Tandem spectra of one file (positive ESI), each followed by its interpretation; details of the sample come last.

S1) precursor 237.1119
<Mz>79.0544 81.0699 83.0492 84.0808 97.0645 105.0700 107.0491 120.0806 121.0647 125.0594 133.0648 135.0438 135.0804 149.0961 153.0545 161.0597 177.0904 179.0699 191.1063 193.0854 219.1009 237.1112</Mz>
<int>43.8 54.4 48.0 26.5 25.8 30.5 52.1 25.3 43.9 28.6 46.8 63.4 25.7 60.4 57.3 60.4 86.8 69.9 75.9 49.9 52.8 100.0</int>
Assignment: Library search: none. Formula: undetermined. Losses from the precursor: H2O to 219.1009, CH2O2 to 191.1063, C2H4O2 to 177.0904, C5H8O4 to 105.0700. Fragments with one fitting formula: 153.0545 C8H9O3+, 149.0961 C10H13O+, 135.0804 C9H11O+, 125.0594 C7H9O2+, 121.0647 C8H9O+, 120.0806 C8H10N+, 107.0491 C7H7O+, 105.0700 C8H9+, 97.0645 C6H9O+, 84.0808 C5H10N+, 83.0492 C5H7O+, 81.0699 C6H9+, 79.0544 C6H7+. Commonly read as 120.0806 (phenylalanine immonium), 84.0808 (lysine or pipecolate immonium), though other structures fit. tR 2.4 min.

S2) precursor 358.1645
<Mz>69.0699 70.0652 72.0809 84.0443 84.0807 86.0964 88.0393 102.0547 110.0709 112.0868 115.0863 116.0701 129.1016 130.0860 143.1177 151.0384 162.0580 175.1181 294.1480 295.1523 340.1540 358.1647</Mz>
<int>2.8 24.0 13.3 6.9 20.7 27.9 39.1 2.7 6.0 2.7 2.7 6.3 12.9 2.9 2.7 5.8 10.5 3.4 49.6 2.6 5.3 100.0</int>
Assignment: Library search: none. Formula: undetermined. Losses from the precursor: H2O to 340.1540, CH2O2 + H2O to 294.1480. Fragments with one fitting formula: 143.1177 C7H15N2O+, 130.0860 C6H12NO2+, 116.0701 C5H10NO2+, 115.0863 C5H11N2O+, 112.0868 C5H10N3+, 110.0709 C5H8N3+, 102.0547 C4H8NO2+, 88.0393 C3H6NO2+, 86.0964 C5H12N+, 84.0807 C5H10N+, 84.0443 C4H6NO+, 72.0809 C4H10N+, 70.0652 C4H8N+, 69.0699 C5H9+. Commonly read as 86.0964 (leucine or isoleucine immonium), 84.0807 (lysine or pipecolate immonium), 70.0652 (proline immonium), though other structures fit. tR 2.5 min.

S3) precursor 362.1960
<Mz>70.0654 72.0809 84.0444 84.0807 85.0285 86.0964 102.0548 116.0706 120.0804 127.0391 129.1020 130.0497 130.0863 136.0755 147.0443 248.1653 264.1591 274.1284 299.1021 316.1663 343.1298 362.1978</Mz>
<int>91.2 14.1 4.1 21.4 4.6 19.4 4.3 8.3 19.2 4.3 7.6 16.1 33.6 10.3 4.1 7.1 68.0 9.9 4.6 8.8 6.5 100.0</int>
<ann>"C4H8N+" "C4H10N+" "C4H6NO+" "C5H10N+" "C4H5O2+" "C5H12N+" "C4H8NO2+" "C5H10NO2+" "C8H10N+" "C6H7O3+" "" "C5H8NO3+" "C6H12NO2+" "C8H10NO+" "C9H7O2+" "" "C15H22NO3+ (C5H6O2 lost)" "" "" "" "" "C20H28NO5+ (precursor)"</ann>
Assignment: Tentative composition C20H28NO5+. Estimated probability 0.79. tR 2.5 min.

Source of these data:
Source given for the study: C57BL/6N
Instrument: Q Exactive
Time: necropsy
Latitude and longitude as deposited: 42.06 N, 87.67 W
Material: control food
Method: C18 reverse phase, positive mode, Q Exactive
Extract: methanol-water (1:1)
Dataset: ONR Primary - Stool
